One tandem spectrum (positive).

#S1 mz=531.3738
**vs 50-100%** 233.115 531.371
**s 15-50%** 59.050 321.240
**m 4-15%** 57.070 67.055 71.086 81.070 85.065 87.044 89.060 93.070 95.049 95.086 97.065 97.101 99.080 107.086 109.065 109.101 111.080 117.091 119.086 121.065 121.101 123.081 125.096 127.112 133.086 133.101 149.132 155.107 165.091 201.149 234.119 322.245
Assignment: Fragments with one fitting formula: 149.132 C11H17+, 119.086 C9H11+, 109.101 C8H13+, 107.086 C8H11+, 97.101 C7H13+, 95.086 C7H11+, 93.070 C7H9+, 89.060 C4H9O2+, 87.044 C4H7O2+, 81.070 C6H9+, 71.086 C5H11+, 67.055 C5H7+, 59.050 C3H7O+, 57.070 C4H9+. Formula: undetermined. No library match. Retention 4.8 min.

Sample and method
Organism: Homo sapiens
MS platform: Q Exactive
Material: oral cavity swab
Method: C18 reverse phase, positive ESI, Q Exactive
Extract: ethanol-water (9:1)
Time: day 3
Tags: SEED, untargeted metabolomics, fecal
